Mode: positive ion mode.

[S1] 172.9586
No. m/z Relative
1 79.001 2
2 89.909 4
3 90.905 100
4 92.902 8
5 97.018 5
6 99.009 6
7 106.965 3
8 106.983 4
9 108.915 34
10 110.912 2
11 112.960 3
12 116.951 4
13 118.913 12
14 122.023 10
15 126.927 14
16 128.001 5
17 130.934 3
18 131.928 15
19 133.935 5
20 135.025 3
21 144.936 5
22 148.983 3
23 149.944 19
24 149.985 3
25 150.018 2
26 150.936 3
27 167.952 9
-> Likely inorganic or metal-containing ion. Estimated probability 0.80. It comes off at 5.7 min.

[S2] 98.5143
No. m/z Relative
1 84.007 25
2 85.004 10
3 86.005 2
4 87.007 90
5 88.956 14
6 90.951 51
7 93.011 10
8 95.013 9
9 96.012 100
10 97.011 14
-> Unassigned. It comes off at 5.7 min.

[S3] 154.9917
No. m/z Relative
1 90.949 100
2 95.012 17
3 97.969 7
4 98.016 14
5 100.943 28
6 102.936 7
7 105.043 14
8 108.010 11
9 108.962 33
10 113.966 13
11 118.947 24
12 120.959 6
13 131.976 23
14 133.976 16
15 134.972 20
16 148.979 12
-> Likely inorganic or metal-containing ion. This scan alone may not settle the call. Estimated probability 0.78. It comes off at 5.8 min.

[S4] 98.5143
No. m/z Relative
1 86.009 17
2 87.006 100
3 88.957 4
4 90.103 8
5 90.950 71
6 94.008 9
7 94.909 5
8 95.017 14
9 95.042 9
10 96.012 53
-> Unknown. It comes off at 5.8 min.

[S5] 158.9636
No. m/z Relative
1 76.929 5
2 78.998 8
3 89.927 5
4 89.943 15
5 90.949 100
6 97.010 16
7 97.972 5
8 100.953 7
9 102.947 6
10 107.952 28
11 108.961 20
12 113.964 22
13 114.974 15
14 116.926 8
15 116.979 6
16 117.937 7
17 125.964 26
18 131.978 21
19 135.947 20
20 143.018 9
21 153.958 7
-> Likely inorganic or metal-containing ion. Estimated probability 0.80. It comes off at 5.9 min.

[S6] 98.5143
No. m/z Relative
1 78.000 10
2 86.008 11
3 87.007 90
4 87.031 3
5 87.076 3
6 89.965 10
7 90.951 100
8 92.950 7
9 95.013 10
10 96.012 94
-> Not annotated. It comes off at 5.9 min.

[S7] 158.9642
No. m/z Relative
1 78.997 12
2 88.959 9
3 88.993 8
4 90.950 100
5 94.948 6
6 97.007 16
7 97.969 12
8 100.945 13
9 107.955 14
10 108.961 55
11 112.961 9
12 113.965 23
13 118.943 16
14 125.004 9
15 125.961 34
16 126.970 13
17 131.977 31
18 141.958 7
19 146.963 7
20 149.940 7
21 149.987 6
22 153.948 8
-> Likely inorganic or metal-containing ion. Estimated probability 0.80. It comes off at 5.9 min.

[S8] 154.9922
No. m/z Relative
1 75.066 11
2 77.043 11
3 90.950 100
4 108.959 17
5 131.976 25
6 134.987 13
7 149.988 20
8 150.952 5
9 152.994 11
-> Likely inorganic or metal-containing ion. Estimated probability 0.80. It comes off at 5.9 min.

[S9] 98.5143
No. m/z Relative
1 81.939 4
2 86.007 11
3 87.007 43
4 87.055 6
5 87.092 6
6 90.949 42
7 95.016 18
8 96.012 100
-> No confident match or formula. It comes off at 5.9 min.

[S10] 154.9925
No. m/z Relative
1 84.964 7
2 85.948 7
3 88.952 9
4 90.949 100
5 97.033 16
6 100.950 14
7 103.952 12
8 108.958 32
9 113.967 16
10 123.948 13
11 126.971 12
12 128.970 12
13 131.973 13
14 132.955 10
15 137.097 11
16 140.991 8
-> Likely inorganic or metal-containing ion. Estimated probability 0.80. It comes off at 6.0 min.

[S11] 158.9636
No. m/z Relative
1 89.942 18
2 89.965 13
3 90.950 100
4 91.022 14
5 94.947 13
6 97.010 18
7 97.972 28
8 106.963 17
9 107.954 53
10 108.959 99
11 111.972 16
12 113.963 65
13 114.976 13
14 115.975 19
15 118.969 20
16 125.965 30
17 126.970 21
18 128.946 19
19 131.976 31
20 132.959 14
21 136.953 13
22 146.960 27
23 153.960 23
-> Likely inorganic or metal-containing ion. Estimated probability 0.80. It comes off at 6.0 min.

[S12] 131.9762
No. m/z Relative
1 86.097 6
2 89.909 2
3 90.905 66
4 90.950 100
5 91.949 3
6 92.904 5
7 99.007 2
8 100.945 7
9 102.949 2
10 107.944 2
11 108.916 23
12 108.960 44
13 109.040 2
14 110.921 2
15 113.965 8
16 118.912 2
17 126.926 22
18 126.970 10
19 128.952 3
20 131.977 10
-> Likely inorganic or metal-containing ion. Estimated probability 0.80. It comes off at 6.0 min.

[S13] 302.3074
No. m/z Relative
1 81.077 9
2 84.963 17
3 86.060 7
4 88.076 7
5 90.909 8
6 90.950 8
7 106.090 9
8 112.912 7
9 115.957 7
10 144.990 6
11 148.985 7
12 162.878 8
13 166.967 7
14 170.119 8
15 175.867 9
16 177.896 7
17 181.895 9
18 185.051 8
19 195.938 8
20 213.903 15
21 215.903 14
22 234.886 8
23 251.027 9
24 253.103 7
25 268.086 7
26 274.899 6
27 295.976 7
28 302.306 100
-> Unassigned. It comes off at 6.0 min.

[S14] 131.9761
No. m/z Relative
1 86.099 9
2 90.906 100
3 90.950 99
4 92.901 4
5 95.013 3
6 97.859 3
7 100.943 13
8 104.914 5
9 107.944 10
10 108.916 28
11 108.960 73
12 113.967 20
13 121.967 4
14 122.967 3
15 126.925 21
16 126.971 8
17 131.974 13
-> Likely inorganic or metal-containing ion. Estimated probability 0.80. It comes off at 6.0 min.

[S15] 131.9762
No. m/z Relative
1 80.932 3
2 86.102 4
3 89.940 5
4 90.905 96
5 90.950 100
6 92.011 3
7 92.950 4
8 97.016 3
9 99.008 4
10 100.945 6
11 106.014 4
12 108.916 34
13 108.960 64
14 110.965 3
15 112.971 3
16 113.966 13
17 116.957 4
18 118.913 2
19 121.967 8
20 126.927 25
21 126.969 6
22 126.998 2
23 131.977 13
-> Likely inorganic or metal-containing ion. Estimated probability 0.80. It comes off at 6.0 min.

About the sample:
Listed for the study as a whole: Mus musculus, Trypanosoma cruzi
Mass spectrometer: maXis
Project: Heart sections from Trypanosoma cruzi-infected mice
